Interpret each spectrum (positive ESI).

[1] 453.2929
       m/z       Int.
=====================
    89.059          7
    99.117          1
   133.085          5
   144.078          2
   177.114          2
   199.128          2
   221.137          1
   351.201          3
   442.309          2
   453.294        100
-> Fragments with one fitting formula: 99.117 C7H15+, 89.059 C4H9O2+. Possible markers: 89.059 (polyethylene glycol unit). Formula: undetermined. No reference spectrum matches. Eluted at 6.5 min.

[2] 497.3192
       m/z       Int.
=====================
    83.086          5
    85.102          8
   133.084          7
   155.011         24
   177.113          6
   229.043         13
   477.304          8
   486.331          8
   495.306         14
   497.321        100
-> Fragments with one fitting formula: 85.102 C6H13+, 83.086 C6H11+. Formula: undetermined. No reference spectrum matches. Eluted at 6.3 min.

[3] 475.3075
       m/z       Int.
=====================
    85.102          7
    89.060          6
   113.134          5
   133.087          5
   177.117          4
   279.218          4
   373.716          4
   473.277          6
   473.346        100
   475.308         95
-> Fragments with one fitting formula: 89.060 C4H9O2+, 85.102 C6H13+. Formula: undetermined. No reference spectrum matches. Eluted at 6.3 min.

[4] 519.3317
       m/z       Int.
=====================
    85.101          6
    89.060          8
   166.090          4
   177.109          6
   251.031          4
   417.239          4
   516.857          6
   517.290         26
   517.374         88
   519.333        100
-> Fragments with one fitting formula: 89.060 C4H9O2+, 85.101 C6H13+. Formula: undetermined. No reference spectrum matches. Eluted at 6.3 min.

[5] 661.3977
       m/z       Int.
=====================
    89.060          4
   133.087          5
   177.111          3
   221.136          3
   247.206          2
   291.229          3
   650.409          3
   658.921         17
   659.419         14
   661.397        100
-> Fragments with one fitting formula: 89.060 C4H9O2+. Possible markers: 89.060 (polyethylene glycol unit). Formula: undetermined. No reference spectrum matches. Eluted at 6.2 min.

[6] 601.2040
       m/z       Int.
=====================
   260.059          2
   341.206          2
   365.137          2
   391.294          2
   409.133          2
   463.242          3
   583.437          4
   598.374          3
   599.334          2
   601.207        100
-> Tentative composition C32H34NaO10+. This scan alone may not settle the call. Eluted at 6.3 min.

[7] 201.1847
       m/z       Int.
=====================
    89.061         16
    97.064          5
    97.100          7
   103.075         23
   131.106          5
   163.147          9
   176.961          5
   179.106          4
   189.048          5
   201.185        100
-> Tentatively Dodecanoic acid, CCCCCCCCCCCC(=O)O or a related isomer (C12H24O2, [M+H]+). Eluted at 6.2 min.

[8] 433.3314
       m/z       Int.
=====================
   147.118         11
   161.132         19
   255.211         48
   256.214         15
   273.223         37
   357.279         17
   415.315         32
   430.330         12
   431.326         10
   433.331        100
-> Composition C27H45O4+; not identified further. Eluted at 6.3 min.

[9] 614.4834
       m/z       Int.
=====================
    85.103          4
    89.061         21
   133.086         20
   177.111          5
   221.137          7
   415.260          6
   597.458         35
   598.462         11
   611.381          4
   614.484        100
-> Tentatively CCCCCCCCCCCCCOCCOCCOCCOCCOCCOCCOCCOCCOCCO or a related isomer (C31H64O10, [M+NH4]+). Class: Organooxygen compounds. (p = 0.51). Eluted at 6.5 min.
Annotated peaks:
- 89.061 C4H9O2+
- 133.086 C6H13O3+
- 597.458 C31H65O10+
- 614.484 C31H68NO10+ precursor
Chance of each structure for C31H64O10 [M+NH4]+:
- CCCCCCCCCCCCCOCCOCCOCCOCCOCCOCCOCCOCCOCCO (37%)
- CC(C)CCCCCCCCCCOCCOCCOCCOCCOCCOCCOCCOCCOCCO (6%)
- CCCCCCCCCCC(C)COCCOCCOCCOCCOCCOCCOCCOCCOCCO (4%)
- none of these (53%)

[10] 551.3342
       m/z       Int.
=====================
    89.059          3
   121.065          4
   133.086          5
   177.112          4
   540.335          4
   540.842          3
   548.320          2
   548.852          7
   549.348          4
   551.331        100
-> Fragments with one fitting formula: 133.086 C6H13O3+, 89.059 C4H9O2+. Possible markers: 133.086 (polyethylene glycol unit), 89.059 (polyethylene glycol unit). Formula: undetermined. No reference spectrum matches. Eluted at 6.2 min.

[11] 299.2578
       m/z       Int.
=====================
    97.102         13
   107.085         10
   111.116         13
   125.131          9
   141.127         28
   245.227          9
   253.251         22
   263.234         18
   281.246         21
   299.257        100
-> Composition C18H35O3+; not identified further. This scan alone may not settle the call. Eluted at 6.6 min.

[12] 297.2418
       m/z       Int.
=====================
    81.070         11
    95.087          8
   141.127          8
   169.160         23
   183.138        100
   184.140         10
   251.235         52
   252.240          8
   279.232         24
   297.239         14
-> Tentative composition C18H33O3+. This scan alone may not settle the call. (p = 0.88). Eluted at 6.3 min.
Annotated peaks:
- 81.070 C6H9+
- 141.127 C9H17O+
- 169.160 C11H21O+
- 183.138 C11H19O2+
- 279.232 C18H31O2+

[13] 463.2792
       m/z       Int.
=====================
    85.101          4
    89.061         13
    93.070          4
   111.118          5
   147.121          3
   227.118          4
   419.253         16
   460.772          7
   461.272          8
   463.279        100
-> Fragments with one fitting formula: 111.118 C8H15+, 93.070 C7H9+, 85.101 C6H13+. Formula: undetermined. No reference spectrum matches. Eluted at 6.2 min.

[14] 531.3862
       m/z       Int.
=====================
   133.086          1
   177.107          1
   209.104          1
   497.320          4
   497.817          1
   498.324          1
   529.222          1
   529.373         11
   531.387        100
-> Tentative composition C27H56NaO8+. Another ion of the same compound would help confirm this. Eluted at 6.4 min.

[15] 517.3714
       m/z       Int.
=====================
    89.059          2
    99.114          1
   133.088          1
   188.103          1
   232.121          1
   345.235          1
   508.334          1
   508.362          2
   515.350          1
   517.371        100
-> Tentative composition C26H54NaO8+. This scan alone may not settle the call. Eluted at 6.5 min.

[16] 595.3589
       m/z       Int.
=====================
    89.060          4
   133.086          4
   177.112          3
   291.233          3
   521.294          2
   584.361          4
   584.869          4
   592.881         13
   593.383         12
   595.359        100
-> Fragments with one fitting formula: 89.060 C4H9O2+. Possible markers: 89.060 (polyethylene glycol unit). Formula: undetermined. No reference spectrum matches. Eluted at 6.2 min.

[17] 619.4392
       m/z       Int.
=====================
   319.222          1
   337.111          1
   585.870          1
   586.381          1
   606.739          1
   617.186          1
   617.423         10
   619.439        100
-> Tentative composition C31H64NaO10+. Another ion of the same compound would help confirm this. Eluted at 6.4 min.

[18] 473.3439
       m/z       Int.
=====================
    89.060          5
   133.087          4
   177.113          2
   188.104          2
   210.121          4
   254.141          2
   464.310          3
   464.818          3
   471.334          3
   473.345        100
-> Tentative composition C24H50NaO7+. This scan alone may not settle the call. Eluted at 6.5 min.

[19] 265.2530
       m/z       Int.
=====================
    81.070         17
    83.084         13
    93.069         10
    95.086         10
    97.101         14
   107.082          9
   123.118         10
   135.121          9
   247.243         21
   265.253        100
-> Composition C18H33O+; not identified further. This scan alone may not settle the call. Eluted at 6.4 min.

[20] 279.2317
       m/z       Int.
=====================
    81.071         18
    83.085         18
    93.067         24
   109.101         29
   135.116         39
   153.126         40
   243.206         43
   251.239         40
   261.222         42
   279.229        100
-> Mass differences fit H2O to 261.222. Fragments with one fitting formula: 135.116 C10H15+, 109.101 C8H13+, 83.085 C6H11+. Formula: undetermined. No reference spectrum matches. Eluted at 6.3 min.

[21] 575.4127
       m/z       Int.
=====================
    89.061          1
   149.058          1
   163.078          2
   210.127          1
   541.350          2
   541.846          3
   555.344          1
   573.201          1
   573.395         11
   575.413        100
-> Composition C29H60NaO9+; not identified further. Another ion of the same compound would help confirm this. Eluted at 6.4 min.

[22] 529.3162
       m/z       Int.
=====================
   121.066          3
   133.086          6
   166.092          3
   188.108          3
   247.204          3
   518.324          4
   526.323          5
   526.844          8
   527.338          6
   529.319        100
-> Tentative composition C31H45O7+. This scan alone may not settle the call. Eluted at 6.2 min.

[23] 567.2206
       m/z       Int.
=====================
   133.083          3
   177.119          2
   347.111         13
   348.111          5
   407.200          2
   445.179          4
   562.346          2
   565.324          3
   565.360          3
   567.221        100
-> Tentative composition C29H36NaO10+. This scan alone may not settle the call. Eluted at 6.2 min.

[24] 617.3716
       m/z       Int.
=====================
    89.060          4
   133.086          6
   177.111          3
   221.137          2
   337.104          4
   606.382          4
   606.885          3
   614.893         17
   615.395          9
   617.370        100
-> Fragments with one fitting formula: 89.060 C4H9O2+. Possible markers: 89.060 (polyethylene glycol unit). Formula: undetermined. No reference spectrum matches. Eluted at 6.2 min.

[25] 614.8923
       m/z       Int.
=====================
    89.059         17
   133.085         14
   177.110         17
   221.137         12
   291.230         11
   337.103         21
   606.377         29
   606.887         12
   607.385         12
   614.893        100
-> Fragments with one fitting formula: 89.059 C4H9O2+. Possible markers: 89.059 (polyethylene glycol unit). Formula: undetermined. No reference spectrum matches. Eluted at 6.2 min.

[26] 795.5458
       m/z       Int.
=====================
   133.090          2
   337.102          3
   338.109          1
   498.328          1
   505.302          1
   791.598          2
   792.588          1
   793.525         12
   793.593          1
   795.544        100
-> Tentative composition C39H80NaO14+. Another ion of the same compound would help confirm this. Eluted at 6.3 min.

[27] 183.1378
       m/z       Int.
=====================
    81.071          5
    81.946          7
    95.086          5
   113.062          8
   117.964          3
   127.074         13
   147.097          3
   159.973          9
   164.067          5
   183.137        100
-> Tentative composition C11H19O2+. Eluted at 6.3 min.

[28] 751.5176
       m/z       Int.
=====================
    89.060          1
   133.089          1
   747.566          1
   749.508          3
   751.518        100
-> Composition C37H76NaO13+; not identified further. Another ion of the same compound would help confirm this. Eluted at 6.4 min.

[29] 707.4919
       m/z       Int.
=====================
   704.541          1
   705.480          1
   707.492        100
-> Tentative composition C35H72NaO12+. Another ion of the same compound would help confirm this. Eluted at 6.5 min.

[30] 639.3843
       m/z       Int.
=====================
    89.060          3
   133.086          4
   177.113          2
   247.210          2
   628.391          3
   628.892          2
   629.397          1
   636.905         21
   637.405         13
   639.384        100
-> Fragments with one fitting formula: 89.060 C4H9O2+. Formula: undetermined. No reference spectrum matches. Eluted at 6.2 min.

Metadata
Organism: Homo sapiens
Instrument: maXis
Preparation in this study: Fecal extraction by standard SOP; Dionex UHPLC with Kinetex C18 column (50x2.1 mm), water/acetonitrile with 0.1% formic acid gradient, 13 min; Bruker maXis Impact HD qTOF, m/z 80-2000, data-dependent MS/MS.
Sample metadata: material: feces
Data set: Danone fermentation study
Repository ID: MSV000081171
